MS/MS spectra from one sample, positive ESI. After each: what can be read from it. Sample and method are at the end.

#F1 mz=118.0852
50.0133 : 19, 55.9375 : 41, 57.0587 : 31, 58.0642 : 100 <C3H8N+ loss of C2H4O2>, 60.9843 : 16, 63.0210 : 32, 65.0430 : 38, 66.0263 : 13
Result: Composition C5H12NO2+; not identified further. This scan alone may not settle the call. Estimated probability 0.97. RT = 0.2 min

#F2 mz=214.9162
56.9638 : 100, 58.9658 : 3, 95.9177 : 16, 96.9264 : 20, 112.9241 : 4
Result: Reads as inorganic or metal-containing ion. Estimated probability 0.80. RT = 0.3 min

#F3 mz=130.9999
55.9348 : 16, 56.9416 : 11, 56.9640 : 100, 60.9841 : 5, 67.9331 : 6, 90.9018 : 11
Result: Reads as inorganic or metal-containing ion. Estimated probability 0.80. RT = 0.5 min

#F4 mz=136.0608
51.0099 : 3, 51.0219 : 3, 51.9374 : 9, 52.9462 : 4, 53.0151 : 21, 55.0285 : 19 <C2H3N2+ loss of C3H3N3>, 55.9324 : 6, 65.0122 : 100 <C3HN2+ loss of C2H5N3>, 66.0190 : 23, 67.0245 : 7, 70.0394 : 7, 75.0205 : 4, 76.0059 : 5, 77.0108 : 6
Result: Composition C5H6N5+; not identified further. Likely class: Imidazopyrimidines. This scan alone may not settle the call. Estimated probability 0.98. RT = 0.5 min

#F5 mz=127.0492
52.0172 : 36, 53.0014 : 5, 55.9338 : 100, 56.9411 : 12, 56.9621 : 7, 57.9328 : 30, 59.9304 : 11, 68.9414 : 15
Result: Composition C5H7N2O2+; not identified further. This scan alone may not settle the call. Much of the strong signal is not assigned to this ion. RT = 0.6 min

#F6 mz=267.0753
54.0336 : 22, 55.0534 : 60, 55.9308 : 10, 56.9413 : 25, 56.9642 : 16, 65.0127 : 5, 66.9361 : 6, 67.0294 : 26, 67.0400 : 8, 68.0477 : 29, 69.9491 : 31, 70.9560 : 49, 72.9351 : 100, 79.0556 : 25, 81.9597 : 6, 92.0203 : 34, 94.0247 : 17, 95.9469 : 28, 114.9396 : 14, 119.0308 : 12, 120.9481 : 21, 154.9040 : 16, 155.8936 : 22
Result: Ion formula probably C15H11N2O3+. This scan alone may not settle the call. Much of the strong signal is not assigned to this ion. RT = 0.6 min

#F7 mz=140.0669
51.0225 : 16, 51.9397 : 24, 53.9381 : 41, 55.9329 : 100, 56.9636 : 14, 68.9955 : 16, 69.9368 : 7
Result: Composition C5H11NNaO2+; not identified further. Another ion of the same compound would help confirm this. Much of the strong signal is not assigned to this ion. RT = 0.6 min

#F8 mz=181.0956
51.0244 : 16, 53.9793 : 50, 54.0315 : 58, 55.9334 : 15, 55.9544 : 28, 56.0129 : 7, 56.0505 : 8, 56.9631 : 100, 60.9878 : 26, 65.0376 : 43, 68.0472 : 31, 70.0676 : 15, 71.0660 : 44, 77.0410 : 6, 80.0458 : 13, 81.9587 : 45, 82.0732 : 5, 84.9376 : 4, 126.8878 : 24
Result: Ion formula probably C9H13N2O2+. This scan alone may not settle the call. Much of the strong signal is not assigned to this ion. RT = 0.7 min

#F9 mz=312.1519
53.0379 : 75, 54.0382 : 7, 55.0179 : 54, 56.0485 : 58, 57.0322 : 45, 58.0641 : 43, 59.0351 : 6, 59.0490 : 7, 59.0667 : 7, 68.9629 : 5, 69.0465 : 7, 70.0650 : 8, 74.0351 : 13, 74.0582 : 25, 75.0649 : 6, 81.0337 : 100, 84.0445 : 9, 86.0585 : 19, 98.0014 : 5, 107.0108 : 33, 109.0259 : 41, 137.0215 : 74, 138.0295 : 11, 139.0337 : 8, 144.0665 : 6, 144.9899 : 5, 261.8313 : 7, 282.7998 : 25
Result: By mass alone: 86.0585 C4H8NO+, 84.0445 C4H6NO+, 74.0582 C3H8NO+, 70.0650 C4H8N+, 59.0490 C3H7O+, 58.0641 C3H8N+, 57.0322 C3H5O+, 56.0485 C3H6N+, 55.0179 C3H3O+. RT = 0.8 min

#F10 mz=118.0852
51.0223 : 100 <C4H3+ loss of CH9NO2>, 53.0116 : 15, 55.9336 : 21, 57.9315 : 14, 58.0640 : 77 <C3H8N+ loss of C2H4O2>, 59.0685 : 21, 64.0047 : 12
Result: Composition C5H12NO2+; not identified further. This scan alone may not settle the call. Estimated probability 0.98. RT = 0.8 min

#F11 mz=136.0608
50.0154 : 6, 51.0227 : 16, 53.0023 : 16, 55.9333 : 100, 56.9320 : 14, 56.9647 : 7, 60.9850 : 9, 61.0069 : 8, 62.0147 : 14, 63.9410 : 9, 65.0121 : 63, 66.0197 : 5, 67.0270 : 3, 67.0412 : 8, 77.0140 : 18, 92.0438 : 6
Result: Composition C5H6N5+; not identified further. Much of the strong signal is not assigned to this ion. RT = 0.9 min

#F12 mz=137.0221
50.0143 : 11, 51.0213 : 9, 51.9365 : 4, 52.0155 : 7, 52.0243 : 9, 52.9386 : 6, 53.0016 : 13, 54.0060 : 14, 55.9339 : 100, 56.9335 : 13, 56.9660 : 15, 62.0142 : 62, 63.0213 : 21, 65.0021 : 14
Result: Composition C7H5O3+; not identified further. This scan alone may not settle the call. Much of the strong signal is not assigned to this ion. RT = 0.9 min

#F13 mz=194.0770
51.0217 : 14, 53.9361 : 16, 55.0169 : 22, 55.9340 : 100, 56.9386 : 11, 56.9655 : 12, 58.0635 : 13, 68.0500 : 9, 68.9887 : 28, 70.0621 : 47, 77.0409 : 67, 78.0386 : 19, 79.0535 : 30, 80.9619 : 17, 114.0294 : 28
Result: By mass alone: 68.0500 C4H6N+, 58.0635 C3H8N+, 55.0169 C3H3O+. RT = 0.9 min

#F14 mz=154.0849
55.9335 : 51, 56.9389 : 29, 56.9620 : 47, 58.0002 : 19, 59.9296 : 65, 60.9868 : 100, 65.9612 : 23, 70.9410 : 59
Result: Ion formula probably C8H12NO2+. This scan alone may not settle the call. Much of the strong signal is not assigned to this ion. RT = 0.9 min

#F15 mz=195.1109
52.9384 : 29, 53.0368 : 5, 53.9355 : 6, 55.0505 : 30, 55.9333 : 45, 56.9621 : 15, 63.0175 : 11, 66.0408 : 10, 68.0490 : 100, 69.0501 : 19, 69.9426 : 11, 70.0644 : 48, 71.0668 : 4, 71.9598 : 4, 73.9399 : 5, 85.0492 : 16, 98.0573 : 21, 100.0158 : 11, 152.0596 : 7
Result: Composition C10H15N2O2+; not identified further. This scan alone may not settle the call. Much of the strong signal is not assigned to this ion. RT = 0.9 min

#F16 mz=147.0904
50.0155 : 47, 51.0219 : 95 <C4H3+ loss of C5H8N2>, 52.0294 : 30, 53.0397 : 18 <C4H5+ loss of C5H6N2>, 55.9336 : 35, 56.9640 : 10, 61.0059 : 4, 63.0199 : 10, 64.0195 : 15 <C4H2N+ loss of C5H9N>, 64.0268 : 8, 65.0384 : 10 <C5H5+ loss of C4H6N2>, 67.0385 : 14, 75.0198 : 4, 77.0365 : 100, 78.0362 : 16, 80.0490 : 10 <C5H6N+ loss of C4H5N>, 90.0412 : 4, 103.0526 : 8 <C8H7+ loss of CH4N2>, 104.0315 : 6, 104.0469 : 26, 105.0523 : 6
Result: C9H11N2+; most likely C9H10N2 as [M+H]+. No structure assigned. This scan alone may not settle the call. Estimated probability 0.77. RT = 1.0 min.
Ranked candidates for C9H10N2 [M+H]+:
  Dimethylbenzimidazole, Cc1cc2nc[nH]c2cc1C: 47%
  1,3-Dimethylpyrrolo[1,2-a]pyrazine, Cc1cn2cccc2c(C)n1: 5%
  3,4-Dimethylpyrrolo[1,2-a]pyrazine, Cc1ncc2cccn2c1C: 4%
  something else: 44%

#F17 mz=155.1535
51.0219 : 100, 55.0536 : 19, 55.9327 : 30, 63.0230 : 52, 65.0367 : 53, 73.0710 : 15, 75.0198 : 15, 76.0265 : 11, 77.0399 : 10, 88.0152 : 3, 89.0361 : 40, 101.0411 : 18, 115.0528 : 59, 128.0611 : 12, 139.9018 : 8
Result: Composition C9H19N2+; not identified further. This scan alone may not settle the call. Much of the strong signal is not assigned to this ion. RT = 1.0 min

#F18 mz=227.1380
56.0516 : 12, 58.0648 : 32 <C3H8N+>, 67.0515 : 4, 68.0480 : 100 <C4H6N+>, 69.0496 : 18, 83.0646 : 6, 86.0569 : 17, 93.0566 : 9, 125.0664 : 4, 170.1539 : 6
Result: C11H19N2O3+; most likely C11H18N2O3 as [M+H]+. No structure assigned. This scan alone may not settle the call. Estimated probability 0.91. RT = 1.0 min.
Ranked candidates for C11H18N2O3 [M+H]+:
  CC(C)CC1NC(=O)C2C(O)CCN2C1=O: 9%
  cyclo(L-Leu-L-4-Hyp), CC(C)CC1NC(=O)C2CC(O)CN2C1=O: 8%
  CCC(C)C1NC(=O)C2C(O)CCN2C1=O: 6%
  CCC(C)C1NC(=O)C2CC(O)CN2C1=O: 3%
  something else: 74%

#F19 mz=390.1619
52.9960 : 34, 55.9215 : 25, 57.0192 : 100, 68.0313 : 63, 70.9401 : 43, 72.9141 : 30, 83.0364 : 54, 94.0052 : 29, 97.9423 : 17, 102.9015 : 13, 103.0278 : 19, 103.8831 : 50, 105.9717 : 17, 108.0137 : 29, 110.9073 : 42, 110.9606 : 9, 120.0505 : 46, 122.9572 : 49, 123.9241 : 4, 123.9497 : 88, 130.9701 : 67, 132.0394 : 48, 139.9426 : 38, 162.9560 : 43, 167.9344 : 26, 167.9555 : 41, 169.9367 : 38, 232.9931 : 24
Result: Ion formula probably C17H25N3NaO6+. Another ion of the same compound would help confirm this. Much of the strong signal is not assigned to this ion. RT = 1.1 min

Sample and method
Sample origin: Antarctic bacteria
Instrument: Agilent QTOF
Preparation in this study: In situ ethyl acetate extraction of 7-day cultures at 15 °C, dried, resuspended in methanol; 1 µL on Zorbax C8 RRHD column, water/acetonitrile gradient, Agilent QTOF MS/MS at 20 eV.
Medium: CGA
Treatment: lipopolysaccharide (LPS)
Data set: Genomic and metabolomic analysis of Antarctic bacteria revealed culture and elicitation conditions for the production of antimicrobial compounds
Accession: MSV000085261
